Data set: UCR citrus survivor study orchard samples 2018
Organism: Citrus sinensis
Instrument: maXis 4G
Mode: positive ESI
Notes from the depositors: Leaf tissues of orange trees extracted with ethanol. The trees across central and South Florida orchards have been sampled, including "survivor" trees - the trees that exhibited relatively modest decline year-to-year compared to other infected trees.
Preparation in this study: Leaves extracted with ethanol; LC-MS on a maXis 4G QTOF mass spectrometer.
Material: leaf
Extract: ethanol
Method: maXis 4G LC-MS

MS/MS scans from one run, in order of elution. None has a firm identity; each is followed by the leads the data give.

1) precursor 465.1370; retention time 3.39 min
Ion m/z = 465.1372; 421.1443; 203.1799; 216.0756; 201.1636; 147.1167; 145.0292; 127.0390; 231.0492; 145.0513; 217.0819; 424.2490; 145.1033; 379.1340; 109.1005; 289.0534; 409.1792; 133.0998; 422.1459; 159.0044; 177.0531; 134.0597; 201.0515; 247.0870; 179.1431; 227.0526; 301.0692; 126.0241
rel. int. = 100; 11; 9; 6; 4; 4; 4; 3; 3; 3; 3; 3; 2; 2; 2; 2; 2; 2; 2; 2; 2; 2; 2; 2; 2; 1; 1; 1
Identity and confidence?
Tentative composition C20H26NaO11+. (p = 0.59).
Annotated peaks: 109.1005: C8H13+ | 127.0390: C6H7O3+ | 133.0998: C10H13+ | 147.1167: C11H15+ | 159.0044: C7H4NaO3+ | 177.0531: C10H9O3+ | 179.1431: C12H19O+ | 201.0515: C10H10NaO3+ | 201.1636: C15H21+ | 216.0756: C11H13NaO3+• | 217.0819: C11H14NaO3+ | 227.0526: C8H12NaO6+ | 231.0492: C9H11O7+ | 379.1340: C17H24NaO8+ loss of C3H2O3 | 421.1443: C19H26NaO9+ loss of CO2 | 465.1372: C20H26NaO11+ precursor

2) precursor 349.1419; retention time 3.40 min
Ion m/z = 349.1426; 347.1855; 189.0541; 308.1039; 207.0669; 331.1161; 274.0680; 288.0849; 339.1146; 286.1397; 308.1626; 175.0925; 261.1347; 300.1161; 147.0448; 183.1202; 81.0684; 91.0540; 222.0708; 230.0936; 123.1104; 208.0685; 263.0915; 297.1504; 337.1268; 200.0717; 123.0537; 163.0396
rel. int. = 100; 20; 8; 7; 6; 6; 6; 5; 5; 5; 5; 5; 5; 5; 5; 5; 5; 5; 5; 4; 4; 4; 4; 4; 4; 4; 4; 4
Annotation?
Fragments with one fitting formula: 91.0540 C7H7+.

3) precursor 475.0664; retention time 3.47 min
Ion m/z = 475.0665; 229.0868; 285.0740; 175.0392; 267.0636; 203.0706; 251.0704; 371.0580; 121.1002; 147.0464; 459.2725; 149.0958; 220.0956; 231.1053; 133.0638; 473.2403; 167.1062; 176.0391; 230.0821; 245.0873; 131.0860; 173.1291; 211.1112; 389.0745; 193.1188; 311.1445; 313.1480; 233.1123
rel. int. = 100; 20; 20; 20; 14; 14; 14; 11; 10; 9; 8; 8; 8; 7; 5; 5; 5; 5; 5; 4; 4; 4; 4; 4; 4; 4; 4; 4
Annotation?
Fragments with one fitting formula: 149.0958 C10H13O+, 121.1002 C9H13+.

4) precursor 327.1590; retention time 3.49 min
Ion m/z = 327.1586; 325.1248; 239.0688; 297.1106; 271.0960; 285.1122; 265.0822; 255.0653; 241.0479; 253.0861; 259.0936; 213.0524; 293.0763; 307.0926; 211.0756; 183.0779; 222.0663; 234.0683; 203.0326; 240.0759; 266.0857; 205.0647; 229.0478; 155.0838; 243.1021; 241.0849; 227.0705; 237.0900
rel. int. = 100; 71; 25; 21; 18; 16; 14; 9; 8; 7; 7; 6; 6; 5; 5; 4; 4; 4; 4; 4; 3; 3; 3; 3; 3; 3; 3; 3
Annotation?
C20H23O4+; most likely C20H22O4 as [M+H]+. No structure assigned. (p = 0.90).
Annotated peaks: 203.0326: C11H7O4+ loss of C9H16 | 211.0756: C14H11O2+ loss of C6H12O2 | 229.0478: C13H9O4+ loss of C7H14 | 239.0688: C15H11O3+ loss of C5H12O | 241.0479: C14H9O4+ loss of C6H14 | 253.0861: C16H13O3+ loss of C4H10O | 255.0653: C15H11O4+ loss of C5H12 | 271.0960: C16H15O4+ loss of C4H8 | 285.1122: C17H17O4+ loss of C3H6 | 297.1106: C18H17O4+ loss of C2H6 | 327.1586: C20H23O4+ precursor
Candidates for C20H22O4 [M+H]+, with the chance of each: 14% Dentatin, C=CC(C)(C)c1c2c(c(OC)c3ccc(=O)oc13)C=CC(C)(C)O2 | 14% C=CC(C)(C)c1c(OC)c2c(c3ccc(=O)oc13)OC(C)(C)C=C2 | 72% other

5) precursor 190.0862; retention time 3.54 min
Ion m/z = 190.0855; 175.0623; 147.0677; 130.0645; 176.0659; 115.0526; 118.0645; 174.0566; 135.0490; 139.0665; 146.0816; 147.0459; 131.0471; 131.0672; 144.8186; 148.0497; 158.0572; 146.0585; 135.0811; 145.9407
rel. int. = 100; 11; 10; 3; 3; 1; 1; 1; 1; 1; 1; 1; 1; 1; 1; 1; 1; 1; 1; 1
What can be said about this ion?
Tentative composition C11H12NO2+. This spectrum alone may not be enough to confirm it. (p = 0.75).
Annotated peaks: 118.0645: C8H8N+ loss of C3H4O2 | 130.0645: C9H8N+ loss of C2H4O2 | 147.0677: C9H9NO+• | 175.0623: C10H9NO2+• | 190.0855: C11H12NO2+ precursor

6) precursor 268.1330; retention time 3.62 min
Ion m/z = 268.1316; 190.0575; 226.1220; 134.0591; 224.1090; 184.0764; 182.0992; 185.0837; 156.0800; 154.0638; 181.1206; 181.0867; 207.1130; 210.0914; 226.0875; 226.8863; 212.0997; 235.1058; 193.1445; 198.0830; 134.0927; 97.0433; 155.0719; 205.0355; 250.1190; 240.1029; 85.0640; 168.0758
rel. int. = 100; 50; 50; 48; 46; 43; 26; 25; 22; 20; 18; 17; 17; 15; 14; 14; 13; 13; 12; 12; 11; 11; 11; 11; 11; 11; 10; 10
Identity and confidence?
Precursor loses C2H2O to 226.1220. Fragments with one fitting formula: 156.0800 C11H10N+.

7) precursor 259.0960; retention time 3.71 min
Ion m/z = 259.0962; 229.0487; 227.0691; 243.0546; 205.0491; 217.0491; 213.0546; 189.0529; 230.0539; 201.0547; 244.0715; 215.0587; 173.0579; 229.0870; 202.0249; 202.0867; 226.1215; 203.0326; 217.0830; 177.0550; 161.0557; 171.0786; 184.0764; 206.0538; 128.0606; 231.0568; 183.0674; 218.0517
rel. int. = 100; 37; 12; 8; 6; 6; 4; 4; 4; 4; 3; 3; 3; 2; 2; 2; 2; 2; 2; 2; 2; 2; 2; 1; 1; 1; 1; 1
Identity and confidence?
C15H15O4+; most likely C15H14O4 as [M+H]+. No structure assigned. (p = 0.88).
Annotated peaks: 201.0547: C12H9O3+ loss of C3H6O | 203.0326: C11H7O4+ loss of C4H8 | 205.0491: C11H9O4+ loss of C4H6 | 213.0546: C13H9O3+ loss of C2H6O | 217.0491: C12H9O4+ loss of C3H6 | 227.0691: C14H11O3+ loss of CH4O | 229.0487: C13H9O4+ loss of C2H6 | 259.0962: C15H15O4+ precursor
Candidates for C15H14O4 [M+H]+, with the chance of each: 24% Xanthoxyletin, COc1c2c(cc3oc(=O)ccc13)OC(C)(C)C=C2 | 7% 5-Methoxyseselin, COc1cc2c(c3oc(=O)ccc13)C=CC(C)(C)O2 | 69% other

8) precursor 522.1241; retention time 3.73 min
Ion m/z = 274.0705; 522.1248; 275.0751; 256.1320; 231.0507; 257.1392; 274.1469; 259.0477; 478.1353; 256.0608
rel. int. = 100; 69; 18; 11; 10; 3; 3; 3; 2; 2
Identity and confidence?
Candidate ion formulas, none certain: C15H30N3O13P2+ (95% of fragment height); C18H29NNaO13S+ (92% of fragment height).

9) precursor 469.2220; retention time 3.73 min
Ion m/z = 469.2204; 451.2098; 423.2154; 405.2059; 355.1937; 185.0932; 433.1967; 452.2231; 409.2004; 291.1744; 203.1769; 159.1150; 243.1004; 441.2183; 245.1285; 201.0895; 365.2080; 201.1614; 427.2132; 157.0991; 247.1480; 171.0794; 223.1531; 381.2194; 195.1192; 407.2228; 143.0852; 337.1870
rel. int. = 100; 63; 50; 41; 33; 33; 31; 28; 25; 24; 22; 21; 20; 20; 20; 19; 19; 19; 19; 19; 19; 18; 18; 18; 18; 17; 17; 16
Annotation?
Tentative composition C27H33O7+.

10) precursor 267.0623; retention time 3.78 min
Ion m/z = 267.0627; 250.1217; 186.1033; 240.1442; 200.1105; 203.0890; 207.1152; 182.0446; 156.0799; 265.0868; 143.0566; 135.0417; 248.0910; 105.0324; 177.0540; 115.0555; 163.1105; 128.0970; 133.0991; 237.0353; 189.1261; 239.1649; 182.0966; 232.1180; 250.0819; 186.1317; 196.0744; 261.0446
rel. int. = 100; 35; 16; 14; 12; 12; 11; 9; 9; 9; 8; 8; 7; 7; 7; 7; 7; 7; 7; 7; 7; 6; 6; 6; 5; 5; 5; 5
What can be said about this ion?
Ion formula C14H12NaO4+; adduct and structure open. Another ion of the same compound would help confirm this.

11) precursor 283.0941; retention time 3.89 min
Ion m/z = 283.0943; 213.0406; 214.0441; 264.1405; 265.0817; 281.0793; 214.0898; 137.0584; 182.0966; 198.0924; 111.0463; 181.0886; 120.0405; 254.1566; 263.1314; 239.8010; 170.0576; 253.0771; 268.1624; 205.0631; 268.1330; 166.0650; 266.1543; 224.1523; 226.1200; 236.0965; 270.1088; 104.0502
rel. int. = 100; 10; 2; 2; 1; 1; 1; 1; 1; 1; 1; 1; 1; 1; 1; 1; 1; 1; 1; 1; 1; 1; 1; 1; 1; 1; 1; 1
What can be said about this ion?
Ion formula C15H16NaO4+; adduct and structure open. Another ion of the same compound would help confirm this.

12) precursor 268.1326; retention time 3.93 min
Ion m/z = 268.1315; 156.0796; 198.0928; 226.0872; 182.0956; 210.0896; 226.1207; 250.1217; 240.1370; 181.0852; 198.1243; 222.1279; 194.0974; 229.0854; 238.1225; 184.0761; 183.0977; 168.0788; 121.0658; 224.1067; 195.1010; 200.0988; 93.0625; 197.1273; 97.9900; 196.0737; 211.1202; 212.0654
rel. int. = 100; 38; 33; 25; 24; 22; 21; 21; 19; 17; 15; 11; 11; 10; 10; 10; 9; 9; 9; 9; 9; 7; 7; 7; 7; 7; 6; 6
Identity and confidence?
Ion formula C17H18NO2+; adduct and structure open.

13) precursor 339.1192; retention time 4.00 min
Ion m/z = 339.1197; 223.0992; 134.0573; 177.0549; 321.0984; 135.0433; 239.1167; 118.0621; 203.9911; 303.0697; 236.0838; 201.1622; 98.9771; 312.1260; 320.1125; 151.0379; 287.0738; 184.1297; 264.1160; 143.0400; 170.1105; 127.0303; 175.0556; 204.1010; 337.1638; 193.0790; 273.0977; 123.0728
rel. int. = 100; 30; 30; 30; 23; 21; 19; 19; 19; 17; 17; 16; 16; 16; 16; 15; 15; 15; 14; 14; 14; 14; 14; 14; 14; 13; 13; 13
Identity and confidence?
Tentative composition C18H20NaO5+. A better scan would help confirm this.

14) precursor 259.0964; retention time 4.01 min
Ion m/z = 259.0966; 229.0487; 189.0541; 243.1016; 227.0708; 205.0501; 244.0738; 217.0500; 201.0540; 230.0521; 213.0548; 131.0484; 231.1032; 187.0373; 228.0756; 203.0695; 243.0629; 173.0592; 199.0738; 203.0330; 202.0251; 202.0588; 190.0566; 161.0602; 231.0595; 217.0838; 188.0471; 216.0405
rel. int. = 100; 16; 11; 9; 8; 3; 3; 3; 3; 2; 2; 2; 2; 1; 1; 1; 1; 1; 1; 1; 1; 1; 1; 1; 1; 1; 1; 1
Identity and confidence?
C15H15O4+; most likely C15H14O4 as [M+H]+. No structure assigned. (p = 0.88).
Annotated peaks: 131.0484: C9H7O+ loss of C6H8O3 | 173.0592: C11H9O2+ loss of C4H6O2 | 187.0373: C11H7O3+ loss of C4H8O | 189.0541: C11H9O3+ loss of C4H6O | 199.0738: C13H11O2+ loss of C2H4O2 | 201.0540: C12H9O3+ loss of C3H6O | 203.0330: C11H7O4+ loss of C4H8 | 203.0695: C12H11O3+ loss of C3H4O | 213.0548: C13H9O3+ loss of C2H6O | 229.0487: C13H9O4+ loss of C2H6 | 259.0966: C15H15O4+ precursor
Candidates for C15H14O4 [M+H]+, with the chance of each: 24% Xanthoxyletin, COc1c2c(cc3oc(=O)ccc13)OC(C)(C)C=C2 | 7% 5-Methoxyseselin, COc1cc2c(c3oc(=O)ccc13)C=CC(C)(C)O2 | 69% other

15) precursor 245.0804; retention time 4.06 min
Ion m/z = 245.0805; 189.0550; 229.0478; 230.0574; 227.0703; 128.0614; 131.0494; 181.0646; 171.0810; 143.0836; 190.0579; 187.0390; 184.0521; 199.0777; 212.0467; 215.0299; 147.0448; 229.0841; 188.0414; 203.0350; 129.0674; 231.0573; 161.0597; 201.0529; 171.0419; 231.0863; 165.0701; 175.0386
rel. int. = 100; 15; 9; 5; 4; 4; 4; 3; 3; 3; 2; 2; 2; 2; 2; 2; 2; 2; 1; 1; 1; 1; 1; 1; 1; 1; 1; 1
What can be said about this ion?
C14H13O4+; most likely C14H12O4 as [M+H]+. No structure assigned. Class: Coumarins and derivatives. (p = 0.97).
Annotated peaks: 128.0614: C10H8+• | 131.0494: C9H7O+ loss of C5H6O3 | 161.0597: C10H9O2+ loss of C4H4O2 | 165.0701: C13H9+ loss of CH4O4 | 175.0386: C10H7O3+ loss of C4H6O | 181.0646: C13H9O+ loss of CH2O2 + H2O | 184.0521: C12H8O2+• | 187.0390: C11H7O3+ loss of C3H6O | 201.0529: C12H9O3+ loss of C2H4O | 212.0467: C13H8O3+• | 227.0703: C14H11O3+ loss of H2O | 229.0478: C13H9O4+ loss of CH4 | 230.0574: C13H10O4+• | 245.0805: C14H13O4+ precursor

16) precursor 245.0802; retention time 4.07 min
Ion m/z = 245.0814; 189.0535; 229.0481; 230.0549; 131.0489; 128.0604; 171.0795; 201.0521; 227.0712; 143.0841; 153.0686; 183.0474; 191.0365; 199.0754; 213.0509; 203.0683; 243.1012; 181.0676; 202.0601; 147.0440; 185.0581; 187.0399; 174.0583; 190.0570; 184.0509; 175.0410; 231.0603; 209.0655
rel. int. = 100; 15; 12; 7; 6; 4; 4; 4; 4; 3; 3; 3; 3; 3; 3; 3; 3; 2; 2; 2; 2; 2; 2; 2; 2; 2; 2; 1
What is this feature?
Ion formula C14H13O4+; adduct and structure open. A better scan would help confirm this. (p = 0.98).
Annotated peaks: 131.0489: C9H7O+ loss of C5H6O3 | 143.0841: C11H11+ loss of C3H2O4 | 147.0440: C9H7O2+ loss of C5H6O2 | 153.0686: C12H9+ loss of C2H4O4 | 171.0795: C12H11O+ loss of C2H2O3 | 184.0509: C12H8O2+• | 185.0581: C12H9O2+ loss of C2H4O2 | 189.0535: C11H9O3+ loss of C3H4O | 199.0754: C13H11O2+ loss of CH2O2 | 229.0481: C13H9O4+ loss of CH4 | 245.0814: C14H13O4+ precursor
Candidates for C14H12O4 [M+H]+, with the chance of each: 18% 7-methoxy-8-[(E)-3-oxobut-1-enyl]chromen-2-one, COc1ccc2ccc(=O)oc2c1C=CC(C)=O | 5% Suberenone, COc1cc2oc(=O)ccc2cc1C=CC(C)=O | 4% 8-acetyl-7-hydroxy-6-prop-2-enylchromen-2-one, C=CCc1cc2ccc(=O)oc2c(C(C)=O)c1O | 73% other

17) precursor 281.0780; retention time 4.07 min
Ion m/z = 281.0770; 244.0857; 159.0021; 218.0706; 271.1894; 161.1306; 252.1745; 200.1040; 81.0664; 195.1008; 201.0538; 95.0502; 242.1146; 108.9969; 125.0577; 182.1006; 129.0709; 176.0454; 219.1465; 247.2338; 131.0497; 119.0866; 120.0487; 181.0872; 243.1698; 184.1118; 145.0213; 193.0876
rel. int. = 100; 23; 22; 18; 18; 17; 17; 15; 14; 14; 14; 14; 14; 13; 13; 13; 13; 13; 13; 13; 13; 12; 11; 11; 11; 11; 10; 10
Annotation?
Tentative composition C15H14NaO4+.

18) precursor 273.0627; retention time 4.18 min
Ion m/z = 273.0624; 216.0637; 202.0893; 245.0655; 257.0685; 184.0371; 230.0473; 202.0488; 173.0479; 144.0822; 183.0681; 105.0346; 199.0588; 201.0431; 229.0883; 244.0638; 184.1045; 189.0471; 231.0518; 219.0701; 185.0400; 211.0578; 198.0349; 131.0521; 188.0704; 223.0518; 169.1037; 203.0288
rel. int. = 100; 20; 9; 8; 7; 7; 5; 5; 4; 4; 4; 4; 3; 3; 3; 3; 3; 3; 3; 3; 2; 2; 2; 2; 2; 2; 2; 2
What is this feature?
Precursor loses C2H2O to 231.0518.

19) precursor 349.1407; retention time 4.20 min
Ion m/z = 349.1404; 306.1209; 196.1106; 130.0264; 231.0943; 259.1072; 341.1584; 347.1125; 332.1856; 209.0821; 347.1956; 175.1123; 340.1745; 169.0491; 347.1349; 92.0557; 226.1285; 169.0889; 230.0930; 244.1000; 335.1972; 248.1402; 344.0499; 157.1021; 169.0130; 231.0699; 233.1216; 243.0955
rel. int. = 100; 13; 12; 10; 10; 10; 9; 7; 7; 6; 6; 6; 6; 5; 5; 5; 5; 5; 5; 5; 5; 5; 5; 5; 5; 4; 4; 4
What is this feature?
Ion formula C20H22NaO4+; adduct and structure open. Another ion of the same compound would help confirm this.
